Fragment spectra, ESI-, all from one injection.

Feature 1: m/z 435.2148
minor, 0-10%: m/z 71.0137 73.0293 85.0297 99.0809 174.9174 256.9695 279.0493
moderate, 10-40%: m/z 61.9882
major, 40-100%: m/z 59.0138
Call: Low-mass fragments fit 73.0293 C3H5O2-, 71.0137 C3H3O2-, 59.0138 C2H3O2-. Collision energy 27.5.

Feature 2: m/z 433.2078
minor, 0-10%: m/z 68.8866 99.0089 253.1430 275.8970 373.1474 385.8751 413.9984
moderate, 10-40%: m/z 61.9881 73.0294 85.0295 89.0244 101.0244 113.0241 119.0350 119.0497 133.0140 161.0450 167.1076 317.1501
major, 40-100%: m/z 59.0138 71.0137 433.2051
Call: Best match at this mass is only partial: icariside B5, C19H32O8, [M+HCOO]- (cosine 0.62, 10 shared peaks). Low-mass fragments fit 101.0244 C4H5O3-, 99.0089 C4H3O3-, 89.0244 C3H5O3-, 85.0295 C4H5O2-, 73.0294 C3H5O2-, 71.0137 C3H3O2-, 59.0138 C2H3O2-. Possible markers: 89.0244 (lactate). Collision energy 27.5.

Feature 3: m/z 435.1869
minor, 0-10%: m/z 71.0138 [C3H3O2-] 101.0243 113.0244 [C5H5O3-] 135.0818 [C9H11O-]
major, 40-100%: m/z 59.0138 [C2H3O2-] 137.0972 [C9H13O-] 213.1131 [C11H17O4-]
Call: Best ion formula, uncertain: C19H31O11-. Estimated probability 0.81. Collision energy 27.5.

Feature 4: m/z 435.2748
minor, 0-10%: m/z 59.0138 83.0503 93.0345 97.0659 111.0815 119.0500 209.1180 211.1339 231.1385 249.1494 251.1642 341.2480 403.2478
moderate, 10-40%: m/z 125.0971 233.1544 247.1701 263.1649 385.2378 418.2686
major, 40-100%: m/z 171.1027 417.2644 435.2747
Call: Ion formula C25H39O6-; adduct and structure open. Collision energy 27.5.

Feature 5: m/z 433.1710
minor, 0-10%: m/z 61.9883 83.0138 [C4H3O2-] 99.0086 [C4H3O3-] 119.0350 [C4H7O4-] 123.0325 143.0349 159.0294 374.1532 417.1393
moderate, 10-40%: m/z 73.0295 [C3H5O2-] 85.0295 [C4H5O2-] 89.0245 [C3H5O3-] 96.9600 101.0244 [C4H5O3-] 113.0245 [C5H5O3-] 138.0560 139.0595 181.0868 [C10H13O3-]
major, 40-100%: m/z 59.0138 [C2H3O2-] 71.0138 [C3H3O2-] 161.0454 [C6H9O5-] 373.1500
Call: Likely formula C17H26O9 ([M+CH3COO]-, ion C19H29O11-). Estimated probability 0.79. Collision energy 27.5.

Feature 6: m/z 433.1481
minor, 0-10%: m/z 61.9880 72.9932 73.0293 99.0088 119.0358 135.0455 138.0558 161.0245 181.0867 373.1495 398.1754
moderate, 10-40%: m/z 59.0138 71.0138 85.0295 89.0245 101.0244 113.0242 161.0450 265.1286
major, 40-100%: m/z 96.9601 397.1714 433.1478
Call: Best ion formula, uncertain: C16H30ClO11-. Collision energy 27.5.

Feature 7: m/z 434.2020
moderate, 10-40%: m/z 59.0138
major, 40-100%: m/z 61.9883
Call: Tentative formulas, best first: C19H32NO10- 0.42. Low-mass fragments fit 59.0138 C2H3O2-. Collision energy 27.5.

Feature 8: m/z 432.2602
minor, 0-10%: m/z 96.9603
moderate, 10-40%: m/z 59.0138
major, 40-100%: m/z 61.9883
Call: Tentative formulas, best first: C21H38NO8- 0.81. Low-mass fragments fit 59.0138 C2H3O2-. Collision energy 27.5.

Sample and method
Study organism: Boehmeria nivea
Mass spectrometer: Q Exactive
Project: Reference metabolome of Boehmeria nivea, several tissues, redundant spectra removed
